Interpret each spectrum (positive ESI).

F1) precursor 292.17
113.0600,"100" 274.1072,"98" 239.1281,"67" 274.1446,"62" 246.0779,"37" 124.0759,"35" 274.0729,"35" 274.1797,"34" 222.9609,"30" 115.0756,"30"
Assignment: Low-mass fragments fit 115.0756 C6H11O2+, 113.0600 C6H9O2+. No formula scored well. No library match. RT = 185 s

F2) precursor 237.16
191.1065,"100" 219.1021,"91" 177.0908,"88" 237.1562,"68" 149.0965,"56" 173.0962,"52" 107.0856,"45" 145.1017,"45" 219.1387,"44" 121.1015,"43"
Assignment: Low-mass fragments fit 149.0965 C10H13O+, 145.1017 C11H13+, 121.1015 C9H13+, 107.0856 C8H11+. No formula scored well. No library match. RT = 288 s

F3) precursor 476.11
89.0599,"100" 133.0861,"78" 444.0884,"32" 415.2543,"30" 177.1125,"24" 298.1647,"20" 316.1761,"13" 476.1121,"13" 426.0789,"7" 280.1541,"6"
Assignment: Low-mass fragments fit 133.0861 C6H13O3+, 89.0599 C4H9O2+. Possible markers: 133.0861 (polyethylene glycol unit), 89.0599 (polyethylene glycol unit). No formula scored well. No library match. RT = 230 s

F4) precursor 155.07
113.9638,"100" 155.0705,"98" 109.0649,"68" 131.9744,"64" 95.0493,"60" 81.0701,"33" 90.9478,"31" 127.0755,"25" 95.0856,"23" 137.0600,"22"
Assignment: Low-mass fragments fit 127.0755 C7H11O2+, 109.0649 C7H9O+, 95.0856 C7H11+, 95.0493 C6H7O+, 81.0701 C6H9+. No formula scored well. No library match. RT = 209 s

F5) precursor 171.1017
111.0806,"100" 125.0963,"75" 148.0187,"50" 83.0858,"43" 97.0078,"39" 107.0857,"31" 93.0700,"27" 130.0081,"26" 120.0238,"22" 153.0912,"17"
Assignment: Low-mass fragments fit 125.0963 C8H13O+, 111.0806 C7H11O+, 107.0857 C8H11+, 93.0700 C7H9+, 83.0858 C6H11+. No formula scored well. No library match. RT = 259 s

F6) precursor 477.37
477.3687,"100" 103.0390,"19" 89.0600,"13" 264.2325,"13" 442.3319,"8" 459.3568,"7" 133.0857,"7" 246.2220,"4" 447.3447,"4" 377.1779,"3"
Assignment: Low-mass fragments fit 103.0390 C4H7O3+, 89.0600 C4H9O2+. Possible markers: 89.0600 (polyethylene glycol unit). No formula scored well. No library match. RT = 328 s

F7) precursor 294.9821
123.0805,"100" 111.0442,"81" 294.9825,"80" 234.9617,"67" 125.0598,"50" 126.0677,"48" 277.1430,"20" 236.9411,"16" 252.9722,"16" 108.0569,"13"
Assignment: No formula scored well. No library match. RT = 358 s

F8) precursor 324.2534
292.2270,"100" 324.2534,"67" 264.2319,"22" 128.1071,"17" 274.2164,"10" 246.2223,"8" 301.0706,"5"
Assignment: Low-mass fragments fit 128.1071 C7H14NO+. No formula scored well. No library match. RT = 340 s

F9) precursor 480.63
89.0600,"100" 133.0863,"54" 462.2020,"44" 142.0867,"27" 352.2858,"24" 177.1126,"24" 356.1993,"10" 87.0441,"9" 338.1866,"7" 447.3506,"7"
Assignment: Low-mass fragments fit 142.0867 C7H12NO2+, 133.0863 C6H13O3+, 89.0600 C4H9O2+, 87.0441 C4H7O2+. Possible markers: 133.0863 (polyethylene glycol unit), 89.0600 (polyethylene glycol unit). No formula scored well. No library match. RT = 369 s

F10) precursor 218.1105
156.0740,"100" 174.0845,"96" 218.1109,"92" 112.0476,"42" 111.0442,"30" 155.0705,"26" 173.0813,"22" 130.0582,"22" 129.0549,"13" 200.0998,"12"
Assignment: The ion is C10H17O5+. The selected precursor is its M+1 isotope peak. RT = 209 s

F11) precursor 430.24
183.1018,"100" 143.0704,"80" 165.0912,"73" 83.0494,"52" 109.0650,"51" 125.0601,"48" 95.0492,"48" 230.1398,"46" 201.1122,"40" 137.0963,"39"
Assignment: Low-mass fragments fit 143.0704 C7H11O3+, 137.0963 C9H13O+, 125.0601 C7H9O2+, 109.0650 C7H9O+, 95.0492 C6H7O+, 83.0494 C5H7O+. No formula scored well. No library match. RT = 301 s

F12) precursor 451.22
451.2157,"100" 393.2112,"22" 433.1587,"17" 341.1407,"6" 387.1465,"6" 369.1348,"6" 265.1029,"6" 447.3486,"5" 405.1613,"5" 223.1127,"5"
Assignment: No formula scored well. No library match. RT = 237 s

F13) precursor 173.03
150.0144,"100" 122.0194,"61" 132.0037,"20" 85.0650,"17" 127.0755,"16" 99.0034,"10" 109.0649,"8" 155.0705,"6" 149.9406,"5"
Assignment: No formula scored well. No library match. RT = 193 s

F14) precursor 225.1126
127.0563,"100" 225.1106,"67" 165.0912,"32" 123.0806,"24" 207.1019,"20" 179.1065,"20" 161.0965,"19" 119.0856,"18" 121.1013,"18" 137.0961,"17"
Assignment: Low-mass fragments fit 137.0961 C9H13O+, 123.0806 C8H11O+, 121.1013 C9H13+, 119.0856 C9H11+. No formula scored well. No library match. RT = 243 s

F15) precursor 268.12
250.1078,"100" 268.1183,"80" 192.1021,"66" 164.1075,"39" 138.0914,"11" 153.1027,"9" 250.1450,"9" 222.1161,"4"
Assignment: Low-mass fragments fit 164.1075 C10H14NO+, 153.1027 C8H13N2O+, 138.0914 C8H12NO+. No formula scored well. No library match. RT = 265 s

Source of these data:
MS platform: Q-Exactive
Sample metadata: run type: medium control; material: culture dissolved organic matter; extract: unfiltered
Project: Pseudonitzschia Metabolomes
MassIVE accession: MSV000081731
